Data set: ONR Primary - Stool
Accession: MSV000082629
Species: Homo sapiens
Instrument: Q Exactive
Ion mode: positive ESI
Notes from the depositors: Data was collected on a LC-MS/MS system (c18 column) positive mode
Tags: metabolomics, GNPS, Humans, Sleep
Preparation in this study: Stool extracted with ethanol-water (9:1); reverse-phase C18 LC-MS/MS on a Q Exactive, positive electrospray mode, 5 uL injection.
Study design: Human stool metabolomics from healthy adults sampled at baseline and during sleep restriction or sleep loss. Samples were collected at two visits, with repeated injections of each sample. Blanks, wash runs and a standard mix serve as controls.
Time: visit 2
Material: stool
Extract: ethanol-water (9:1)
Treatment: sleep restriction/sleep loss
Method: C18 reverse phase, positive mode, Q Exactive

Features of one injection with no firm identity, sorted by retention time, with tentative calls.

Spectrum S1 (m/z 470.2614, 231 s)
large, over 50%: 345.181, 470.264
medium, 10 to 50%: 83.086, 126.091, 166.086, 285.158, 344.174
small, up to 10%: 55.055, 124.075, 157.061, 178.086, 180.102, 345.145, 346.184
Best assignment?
Small ions: 166.086 C9H12NO2+, 157.061 C6H9N2O3+, 126.091 C7H12NO+, 83.086 C6H11+.

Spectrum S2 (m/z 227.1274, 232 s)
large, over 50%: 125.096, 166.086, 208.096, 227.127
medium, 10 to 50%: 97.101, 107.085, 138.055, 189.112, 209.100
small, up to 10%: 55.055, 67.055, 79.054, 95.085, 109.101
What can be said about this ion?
Ion formula C12H19O4+; adduct and structure open. This scan alone may not settle the call. Much of the strong signal is not assigned to this ion.

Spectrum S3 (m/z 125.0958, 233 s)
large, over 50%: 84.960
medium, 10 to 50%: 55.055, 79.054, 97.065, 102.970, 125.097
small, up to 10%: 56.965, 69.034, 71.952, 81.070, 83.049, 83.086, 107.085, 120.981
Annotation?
Ion C8H13O+, likely [M+H]+ of C8H12O; structure open. Much of the strong signal is not assigned to this ion.

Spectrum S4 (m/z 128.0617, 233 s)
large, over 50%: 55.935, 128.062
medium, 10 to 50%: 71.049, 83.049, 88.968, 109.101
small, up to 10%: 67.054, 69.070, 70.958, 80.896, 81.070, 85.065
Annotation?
No annotation.

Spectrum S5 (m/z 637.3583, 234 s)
large, over 50%: 466.233 [C26H32N3O5+]
medium, 10 to 50%: 299.138 [C17H19N2O3+], 343.165 [C19H23N2O4+], 344.172 [C19H24N2O4+•], 467.239, 591.317 [C33H43N4O6+ (C2H6O lost)]
small, up to 10%: 301.155 [C17H21N2O3+], 335.200 [C23H27O2+], 394.210, 438.201 [C24H28N3O5+], 468.249 [C26H34N3O5+]
What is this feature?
Best ion formula, uncertain: C35H49N4O7+.

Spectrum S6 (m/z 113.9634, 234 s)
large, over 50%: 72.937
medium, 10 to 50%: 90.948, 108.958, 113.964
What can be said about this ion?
Reads as iron adduct ion (FeC2H4NO+).

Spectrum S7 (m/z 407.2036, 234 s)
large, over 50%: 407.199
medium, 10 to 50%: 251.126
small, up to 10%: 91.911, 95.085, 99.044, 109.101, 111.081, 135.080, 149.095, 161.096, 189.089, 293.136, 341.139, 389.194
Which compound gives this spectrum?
Mass differences fit H2O to 389.194. Small ions: 135.080 C9H11O+, 111.081 C7H11O+, 109.101 C8H13+, 99.044 C5H7O2+, 95.085 C7H11+.

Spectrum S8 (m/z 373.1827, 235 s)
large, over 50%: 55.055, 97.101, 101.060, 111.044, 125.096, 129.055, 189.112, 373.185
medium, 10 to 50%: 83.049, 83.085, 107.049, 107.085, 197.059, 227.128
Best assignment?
Small ions: 129.055 C6H9O3+, 125.096 C8H13O+, 111.044 C6H7O2+, 107.085 C8H11+, 107.049 C7H7O+, 101.060 C5H9O2+, 97.101 C7H13+, 83.085 C6H11+, 83.049 C5H7O+, 55.055 C4H7+. Tentative formulas, best first: C16H30NaO8+, score 0.21.

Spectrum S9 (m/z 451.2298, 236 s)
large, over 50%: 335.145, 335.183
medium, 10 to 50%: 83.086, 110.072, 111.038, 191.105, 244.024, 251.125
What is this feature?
Small ions: 110.072 C5H8N3+, 83.086 C6H11+.

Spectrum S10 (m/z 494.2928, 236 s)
large, over 50%: 414.336 [C27H44NO2+ (SO3 lost)]
medium, 10 to 50%: 396.326 [C27H42NO+ (H2O4S lost)], 415.340, 494.293 [precursor]
Best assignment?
Ion C27H44NO5S+, likely [M+H]+ of C27H43NO5S; structure open.

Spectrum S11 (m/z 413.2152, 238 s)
large, over 50%: 123.080 [C8H11O+], 125.096 [C8H13O+], 151.075 [C9H11O2+]
medium, 10 to 50%: 55.055 [C4H7+], 81.070 [C6H9+], 83.086 [C6H11+], 95.085 [C7H11+], 97.101 [C7H13+], 107.085 [C8H11+], 121.028 [C7H5O2+], 141.091 [C8H13O2+], 189.112 [C9H17O4+], 227.127 [C12H19O4+], 413.217 [precursor]
Which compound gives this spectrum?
Best ion formula, uncertain: C21H33O8+. This ion alone may not settle the call.

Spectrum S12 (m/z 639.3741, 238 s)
large, over 50%: 344.173 [C19H24N2O4+•], 468.249 [C26H34N3O5+]
medium, 10 to 50%: 285.159 [C17H21N2O2+], 301.154 [C17H21N2O3+], 329.149 [C18H21N2O4+], 343.165 [C19H23N2O4+], 469.253, 593.333 [C33H45N4O6+ (C2H6O lost)]
small, up to 10%: 83.086 [C6H11+], 126.091 [C7H12NO+], 180.101 [C10H14NO2+], 231.112 [C13H15N2O2+], 289.154 [C16H21N2O3+], 345.177
Best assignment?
Best ion formula, uncertain: C35H51N4O7+. Class: Tetrapyrroles and derivatives.

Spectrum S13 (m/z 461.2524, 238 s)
large, over 50%: 99.044 [C5H7O2+], 247.169 [C16H23O2+]
medium, 10 to 50%: 69.070 [C5H9+], 71.049 [C4H7O+], 119.085 [C9H11+], 145.101 [C11H13+], 147.117 [C11H15+], 159.117 [C12H15+], 171.117 [C13H15+], 183.117 [C14H15+], 187.148 [C14H19+], 205.122 [C13H17O2+], 229.158 [C16H21O+], 407.222 [C26H31O4+ (3 H2O lost)]
Which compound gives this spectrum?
Ion C26H37O7+, likely [M+H]+ of C26H36O7; structure open.

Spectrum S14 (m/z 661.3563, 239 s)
large, over 50%: 246.110 [C12H17NNaO3+]
medium, 10 to 50%: 148.073 [C7H11NNaO+], 202.084 [C10H13NNaO2+], 313.151 [C16H22N2NaO3+], 365.149 [C21H21N2O4+], 411.188, 536.274, 661.356 [precursor]
small, up to 10%: 234.108 [C8H16N3O5+], 321.157 [C18H22N2NaO2+], 325.152 [C17H22N2NaO3+], 490.229, 518.258, 603.485
What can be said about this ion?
Ion C35H50N4NaO7+, likely [M+Na]+ of C35H50N4O7; structure open. Class: Tetrapyrroles and derivatives.

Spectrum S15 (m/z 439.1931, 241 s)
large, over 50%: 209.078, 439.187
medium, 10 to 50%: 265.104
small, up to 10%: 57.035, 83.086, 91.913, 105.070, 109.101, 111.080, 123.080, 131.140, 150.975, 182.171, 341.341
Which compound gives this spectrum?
Tentative formulas, best first: C20H32NaO9+, score 0.61. If right, neutral C20H32O9, [M+Na]+. Assuming C20H32NaO9+: main product ions: 265.104 C12H18NaO5+, 209.078 C9H14NaO4+, 123.080 C8H11O+, 111.080 C7H11O+, 109.101 C8H13+, 105.070 C8H9+, 83.086 C6H11+.

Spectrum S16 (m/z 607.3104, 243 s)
large, over 50%: 180.102 [C10H14NO2+], 317.149 [C17H21N2O4+]
medium, 10 to 50%: 301.154 [C17H21N2O3+], 303.169, 315.134 [C17H19N2O4+]
small, up to 10%: 124.076 [C7H10NO+], 318.153
What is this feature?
Best ion formula, uncertain: C33H43N4O7+. Class: Tetrapyrroles and derivatives.

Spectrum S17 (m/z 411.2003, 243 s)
large, over 50%: 123.080 [C8H11O+], 139.075 [C8H11O2+]
medium, 10 to 50%: 79.054 [C6H7+], 81.070 [C6H9+], 91.913, 93.070 [C7H9+], 95.085 [C7H11+], 97.101 [C7H13+], 107.086 [C8H11+], 111.080 [C7H11O+], 125.096 [C8H13O+], 167.070 [C9H11O3+], 189.112 [C9H17O4+], 227.128 [C12H19O4+]
What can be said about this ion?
Best ion formula, uncertain: C21H31O8+.

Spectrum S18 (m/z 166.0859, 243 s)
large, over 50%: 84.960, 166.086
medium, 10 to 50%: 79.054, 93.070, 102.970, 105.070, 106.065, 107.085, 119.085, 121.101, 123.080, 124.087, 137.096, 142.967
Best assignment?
Ion C9H12NO2+, likely [M+H]+ of C9H11NO2; structure open.

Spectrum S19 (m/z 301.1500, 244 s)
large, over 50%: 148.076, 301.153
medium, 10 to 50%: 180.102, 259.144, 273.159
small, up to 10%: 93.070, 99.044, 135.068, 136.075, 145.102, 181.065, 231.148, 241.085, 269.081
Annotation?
Small ions: 93.070 C7H9+. Tentative formulas, best first: C12H21N4O5+, score 0.11.

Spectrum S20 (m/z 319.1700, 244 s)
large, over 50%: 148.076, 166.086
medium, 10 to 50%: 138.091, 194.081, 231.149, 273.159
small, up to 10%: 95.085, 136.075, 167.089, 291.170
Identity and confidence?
Small ions: 138.091 C8H12NO+, 95.085 C7H11+.

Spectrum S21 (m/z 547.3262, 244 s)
large, over 50%: 298.167 [C18H22N2O2+•]
medium, 10 to 50%: 272.152 [C16H20N2O2+•], 297.159 [C18H21N2O2+], 422.243 [C25H32N3O3+], 547.327 [precursor]
small, up to 10%: 83.086 [C6H11+], 84.054, 180.102, 225.139 [C15H17N2+], 271.145, 299.170
Annotation?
Ion C32H43N4O4+, likely [M+H]+ of C32H42N4O4; structure open. This scan alone may not settle the call.

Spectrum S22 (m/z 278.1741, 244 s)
large, over 50%: 86.096 [C5H12N+ (*N1CCCCC1)], 278.174 [precursor]
medium, 10 to 50%: 204.043
small, up to 10%: 93.070 [C7H9+], 95.085, 107.085 [C8H11+], 111.080, 112.076 [C6H10NO+ (*C(=O)N1CCCCC1)], 124.087, 135.116, 149.060 [C9H9O2+], 149.132, 156.011, 168.138 [C10H18NO+ (*CCCCC(=O)N1CCCCC1)]
Which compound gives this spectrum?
Likely O=C(CCCCc1ccc(O)c(O)c1)N1CCCCC1 (C16H23NO3, [M+H]+). Class: Piperidines.
Ranked candidates for C16H23NO3 [M+H]+: O=C(CCCCc1ccc(O)c(O)c1)N1CCCCC1, p=0.74; other, p=0.26

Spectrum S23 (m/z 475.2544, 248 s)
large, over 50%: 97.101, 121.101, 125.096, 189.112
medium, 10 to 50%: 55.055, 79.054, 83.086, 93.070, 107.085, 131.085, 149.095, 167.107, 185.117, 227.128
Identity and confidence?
Small ions: 167.107 C10H15O2+, 131.085 C10H11+, 125.096 C8H13O+, 121.101 C9H13+, 107.085 C8H11+, 97.101 C7H13+, 93.070 C7H9+, 83.086 C6H11+, 79.054 C6H7+, 55.055 C4H7+. Tentative formulas, best first: C24H35N4O6+, score 0.38; C23H39O10+, score 0.22.

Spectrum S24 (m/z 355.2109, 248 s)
large, over 50%: 83.086 [C6H11+], 125.096 [C8H13O+], 175.096 [C8H15O4+], 355.211 [precursor]
medium, 10 to 50%: 55.055 [C4H7+], 67.054 [C5H7+], 81.070 [C6H9+], 97.101 [C7H13+], 111.080 [C7H11O+], 129.091 [C7H13O2+], 139.075 [C8H11O2+], 157.086 [C8H13O3+], 189.112 [C9H17O4+], 323.091
What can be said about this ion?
Best ion formula, uncertain: C19H31O6+.

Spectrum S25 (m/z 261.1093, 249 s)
large, over 50%: 261.109 [precursor]
medium, 10 to 50%: 95.085 [C7H11+]
small, up to 10%: 93.069 [C7H9+], 102.860, 105.069 [C8H9+], 119.085 [C9H11+], 141.070 [C11H9+], 147.117 [C11H15+], 149.024, 229.823
Which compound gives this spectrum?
Best ion formula, uncertain: C13H18NaO4+.
Ranked candidates for C13H18O4 [M+Na]+: diethyl bicyclo[2.2.1]hept-5-ene-2,3-dicarboxylate, CCOC(=O)C1C2C=CC(C2)C1C(=O)OCC, p=0.22; other, p=0.78

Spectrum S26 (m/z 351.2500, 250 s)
large, over 50%: 67.054 [C5H7+], 71.086 [C5H11+], 81.070 [C6H9+], 93.070 [C7H9+], 95.085 [C7H11+], 107.085 [C8H11+], 111.080 [C7H11O+], 119.086 [C9H11+], 121.101 [C9H13+], 133.101 [C10H13+], 277.215 [C18H29O2+ (C3H6O2 lost)], 351.253 [precursor]
medium, 10 to 50%: 99.080 [C6H11O+], 147.116 [C11H15+]
Best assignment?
Best ion formula, uncertain: C21H35O4+.

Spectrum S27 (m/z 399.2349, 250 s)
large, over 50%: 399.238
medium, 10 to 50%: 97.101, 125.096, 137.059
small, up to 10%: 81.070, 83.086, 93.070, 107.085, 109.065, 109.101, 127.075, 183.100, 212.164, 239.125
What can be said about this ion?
Small ions: 127.075 C7H11O2+, 125.096 C8H13O+, 109.101 C8H13+, 109.065 C7H9O+, 107.085 C8H11+, 97.101 C7H13+, 93.070 C7H9+, 83.086 C6H11+, 81.070 C6H9+. Tentative formulas, best first: C19H36NaO7+, score 0.17.

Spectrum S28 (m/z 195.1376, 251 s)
large, over 50%: 135.044
medium, 10 to 50%: 58.065, 81.070 [C6H9+], 93.070 [C7H9+], 95.085 [C7H11+], 107.085 [C8H11+ (C4H8O2 lost)], 113.964, 131.974, 135.080 [C9H11O+ (C3H8O lost)], 135.117 [C10H15+ (C2H4O2 lost)], 136.047, 149.096 [C10H13O+ (C2H6O lost)], 177.127 [C12H17O+ (H2O lost)], 195.138 [precursor]
What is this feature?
Ion formula C12H19O2+; adduct and structure open.

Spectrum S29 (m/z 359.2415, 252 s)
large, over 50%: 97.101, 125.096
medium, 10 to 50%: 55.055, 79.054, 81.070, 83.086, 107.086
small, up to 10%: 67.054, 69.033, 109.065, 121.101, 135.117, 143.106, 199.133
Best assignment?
Tentative formulas, best first: C19H35O6+, score 0.70. If right, neutral C19H34O6, [M+H]+. Assuming C19H35O6+: fragment formulas: 199.133 C11H19O3+, 143.106 C8H15O2+, 135.117 C10H15+, 125.096 C8H13O+, 121.101 C9H13+, 109.065 C7H9O+, 107.086 C8H11+, 97.101 C7H13+, 83.086 C6H11+, 81.070 C6H9+, 79.054 C6H7+, 69.033 C4H5O+, 67.054 C5H7+, 55.055 C4H7+.
